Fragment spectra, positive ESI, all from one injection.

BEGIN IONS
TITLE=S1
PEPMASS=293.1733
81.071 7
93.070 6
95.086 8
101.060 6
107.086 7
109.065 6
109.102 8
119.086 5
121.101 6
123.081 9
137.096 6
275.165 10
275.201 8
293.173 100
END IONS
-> Neutral losses: H2O to 275.165. Assigned ions: 109.102 C8H13+, 95.086 C7H11+, 81.071 C6H9+. C15H26NaO4+; most likely C15H26O4 as [M+Na]+. No structure assigned. (p = 0.72). Retention time: 8.8 min.

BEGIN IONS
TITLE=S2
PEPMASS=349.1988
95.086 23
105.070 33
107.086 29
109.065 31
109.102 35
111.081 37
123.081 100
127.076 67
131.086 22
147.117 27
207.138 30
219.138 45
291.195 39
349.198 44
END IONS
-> Main product ions: 219.138 C14H19O2+, 127.076 C7H11O2+, 111.081 C7H11O+, 109.102 C8H13+. Tentative composition C20H29O5+. (p = 0.60). Retention time: 9.5 min.

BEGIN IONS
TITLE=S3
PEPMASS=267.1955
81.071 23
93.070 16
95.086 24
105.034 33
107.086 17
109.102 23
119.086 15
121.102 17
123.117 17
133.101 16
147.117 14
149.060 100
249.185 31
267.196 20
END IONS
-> Neutral losses: H2O to 249.185. Fragments: 249.185 C16H25O2+, 105.034 C7H5O+. Composition C16H27O3+; not identified further. (p = 1.00). Retention time: 9.9 min.

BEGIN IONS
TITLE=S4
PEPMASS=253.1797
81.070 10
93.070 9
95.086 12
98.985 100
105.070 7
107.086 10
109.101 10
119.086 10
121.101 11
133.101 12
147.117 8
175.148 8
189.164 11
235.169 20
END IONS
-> Neutral losses: H2O to 235.169, CH2O2 + H2O to 189.164. Peaks explained: 235.169 C15H23O2+, 189.164 C14H21+, 95.086 C7H11+. Composition C15H25O3+; not identified further. Much of the strong signal is not assigned to this ion. Retention time: 9.2 min.

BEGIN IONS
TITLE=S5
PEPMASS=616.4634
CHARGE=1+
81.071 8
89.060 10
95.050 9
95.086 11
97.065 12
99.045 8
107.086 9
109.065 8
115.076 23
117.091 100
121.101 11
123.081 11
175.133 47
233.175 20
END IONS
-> Assigned ions: 233.175 C12H25O4+, 175.133 C9H19O3+, 117.091 C6H13O2+, 115.076 C6H11O2+, 97.065 C6H9O+, 95.086 C7H11+. Tentatively PPG (10), CC(O)COC(C)COC(C)COC(C)COC(C)COC(C)COC(C)COC(C)COC(C)COC(C)CO (C30H62O11, [M+NH4]+). (p = 0.65). Retention time: 9.2 min.
Ranked candidates for C30H62O11 [M+NH4]+: PPG (10), CC(O)COC(C)COC(C)COC(C)COC(C)COC(C)COC(C)COC(C)COC(C)COC(C)CO (0.65); CC(O)COC(C)COC(C)COC(C)COC(C)COCC(C)OCC(C)OCC(C)OCC(C)OCC(C)O (0.07); not listed (0.28)

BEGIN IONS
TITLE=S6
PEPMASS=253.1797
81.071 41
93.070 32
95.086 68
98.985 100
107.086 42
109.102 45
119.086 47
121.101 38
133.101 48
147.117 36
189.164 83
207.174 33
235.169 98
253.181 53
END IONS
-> Neutral losses: H2O to 235.169, CH2O2 to 207.174, CH2O2 + H2O to 189.164. Main product ions: 235.169 C15H23O2+, 189.164 C14H21+, 95.086 C7H11+. C15H25O3+; most likely C15H24O3 as [M+H]+. No structure assigned. (p = 0.91). Retention time: 9.3 min.

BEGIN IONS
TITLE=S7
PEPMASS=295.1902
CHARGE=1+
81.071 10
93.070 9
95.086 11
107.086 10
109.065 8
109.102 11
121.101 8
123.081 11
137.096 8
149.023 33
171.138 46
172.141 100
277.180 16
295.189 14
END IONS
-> Neutral losses: H2O to 277.180. Composition C17H27O4+; not identified further. (p = 1.00). Retention time: 8.9 min.

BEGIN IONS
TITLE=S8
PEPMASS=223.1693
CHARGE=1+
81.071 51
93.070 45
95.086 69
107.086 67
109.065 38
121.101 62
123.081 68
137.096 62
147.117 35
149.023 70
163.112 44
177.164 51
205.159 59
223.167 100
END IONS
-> Neutral losses: H2O to 205.159, CH2O2 to 177.164. Low-mass fragments fit 163.112 C11H15O+, 147.117 C11H15+, 109.065 C7H9O+, 107.086 C8H11+, 95.086 C7H11+, 93.070 C7H9+, 81.071 C6H9+. Retention time: 9.2 min.

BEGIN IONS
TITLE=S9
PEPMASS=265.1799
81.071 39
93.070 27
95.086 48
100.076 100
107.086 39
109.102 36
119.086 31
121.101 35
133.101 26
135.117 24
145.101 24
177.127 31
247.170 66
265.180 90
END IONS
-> Neutral losses: H2O to 247.170. Peaks explained: 247.170 C16H23O2+, 107.086 C8H11+, 95.086 C7H11+, 81.071 C6H9+. Composition C16H25O3+; not identified further. (p = 1.00). Retention time: 9.4 min.

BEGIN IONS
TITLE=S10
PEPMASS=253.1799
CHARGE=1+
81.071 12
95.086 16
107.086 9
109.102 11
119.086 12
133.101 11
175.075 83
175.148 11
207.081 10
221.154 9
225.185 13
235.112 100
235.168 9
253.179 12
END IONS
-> Neutral losses: CO to 225.185. Composition C15H25O3+; not identified further. A better scan would help confirm this. Much of the strong signal is not assigned to this ion. Retention time: 9.7 min.

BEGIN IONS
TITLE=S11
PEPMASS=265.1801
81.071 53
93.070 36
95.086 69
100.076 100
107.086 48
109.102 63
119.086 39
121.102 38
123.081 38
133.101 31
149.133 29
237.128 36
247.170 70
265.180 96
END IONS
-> Neutral losses: H2O to 247.170. Fragment formulas: 247.170 C16H23O2+, 95.086 C7H11+. Composition C16H25O3+; not identified further. (p = 0.99). Retention time: 9.6 min.

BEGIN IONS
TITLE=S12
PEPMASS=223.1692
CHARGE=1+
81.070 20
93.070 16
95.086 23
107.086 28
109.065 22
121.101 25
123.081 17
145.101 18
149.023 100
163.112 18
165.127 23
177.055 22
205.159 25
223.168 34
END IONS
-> Neutral losses: H2O to 205.159. Peaks explained: 205.159 C14H21O+, 107.086 C8H11+. Composition C14H23O2+; not identified further. (p = 1.00). Retention time: 9.0 min.

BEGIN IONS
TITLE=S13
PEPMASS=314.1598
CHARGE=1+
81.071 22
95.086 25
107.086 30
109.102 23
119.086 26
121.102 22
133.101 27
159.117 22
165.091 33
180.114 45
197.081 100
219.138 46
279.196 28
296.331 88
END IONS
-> C15H24NO6+; most likely C15H20O6 as [M+NH4]+. No structure assigned. A better scan would help confirm this. (p = 0.73). Retention time: 9.3 min.

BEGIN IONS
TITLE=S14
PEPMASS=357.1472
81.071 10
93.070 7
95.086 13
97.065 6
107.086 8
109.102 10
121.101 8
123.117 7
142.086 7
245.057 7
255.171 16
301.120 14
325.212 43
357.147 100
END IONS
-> Low-mass fragments fit 142.086 C7H12NO2+, 123.117 C9H15+, 109.102 C8H13+, 107.086 C8H11+, 97.065 C6H9O+, 95.086 C7H11+, 93.070 C7H9+, 81.071 C6H9+. Retention time: 9.8 min.

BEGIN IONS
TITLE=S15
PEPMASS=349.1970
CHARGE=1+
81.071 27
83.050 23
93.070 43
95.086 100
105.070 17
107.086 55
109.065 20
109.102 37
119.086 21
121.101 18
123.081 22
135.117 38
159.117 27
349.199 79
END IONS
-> Low-mass fragments fit 159.117 C12H15+, 135.117 C10H15+, 109.102 C8H13+, 107.086 C8H11+, 95.086 C7H11+, 93.070 C7H9+, 83.050 C5H7O+, 81.071 C6H9+. Retention time: 9.1 min.

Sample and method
Organism listed for the study: Lingulodinium
Acquired on: Q Exactive
Preparation in this study: PPL solid-phase extraction of seawater DOM and sea spray aerosol samples; untargeted LC-MS/MS on a Q Exactive in positive mode.
This injection: setting: coastal pier, red tide bloom; method: positive mode; material: sea spray aerosol (PPL extracted)
Study: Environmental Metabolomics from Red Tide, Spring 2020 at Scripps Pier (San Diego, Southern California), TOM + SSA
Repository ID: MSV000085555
